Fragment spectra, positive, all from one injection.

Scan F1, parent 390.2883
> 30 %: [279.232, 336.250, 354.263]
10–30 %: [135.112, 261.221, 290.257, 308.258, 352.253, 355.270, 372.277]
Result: Ion formula probably C20H40NO6+. A better scan would help confirm this. Confidence 0.70. Elutes at 225 s.
Fragment ions: 261.221 = C18H29O+ | 279.232 = C18H31O2+ | 308.258 = C19H34NO2+ | 336.250 = C20H34NO3+ | 354.263 = C20H36NO4+ | 372.277 = C20H38NO5+
Candidates for C20H39NO6 [M+H]+, with the chance of each: O=C(O)CNC(=O)CCCCCCCC(O)C(O)CCCCCCCCO (in silico) (0.10) | something else (0.90)

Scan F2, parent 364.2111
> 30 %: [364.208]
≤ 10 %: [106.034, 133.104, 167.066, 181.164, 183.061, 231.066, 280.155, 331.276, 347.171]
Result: Ion formula probably C18H31NNaO5+. Another ion of the same compound would help confirm this. Elutes at 266 s.

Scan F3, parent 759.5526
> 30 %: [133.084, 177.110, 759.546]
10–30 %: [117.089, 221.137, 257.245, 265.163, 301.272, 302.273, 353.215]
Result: Ion C38H79O14+, likely [M+H]+ of C38H78O14; structure open. Confidence 0.73. Elutes at 395 s.
Fragment ions: 117.089 = C6H13O2+ | 133.084 = C6H13O3+ | 177.110 = C8H17O4+ | 221.137 = C10H21O5+ | 257.245 = C16H33O2+ | 265.163 = C12H25O6+ | 301.272 = C18H37O3+ | 353.215 = C16H33O8+ | 759.546 = C38H79O14+ (precursor)
Candidates for C38H78O14 [M+H]+, with the chance of each: CCCCCCCCCCCCOCCOCCOCCOCCOCCOCCOCCOCCOCCOCCOCCOCCOCCO (0.38) | something else (0.62)

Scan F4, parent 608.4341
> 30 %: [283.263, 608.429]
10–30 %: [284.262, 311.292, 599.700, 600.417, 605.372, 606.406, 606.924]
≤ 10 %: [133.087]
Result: Ion formula probably C29H63NNaO10+. Another ion of the same compound would help confirm this. Confidence 0.50. Elutes at 441 s.
Fragment ions: 133.087 = C6H13O3+ | 283.263 = C18H35O2+ | 311.292 = C20H39O2+ | 608.429 = C29H63NNaO10+ (precursor)

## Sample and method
Source: Homo sapiens
Mass spectrometer: maXis
Material: skin swab
Dataset: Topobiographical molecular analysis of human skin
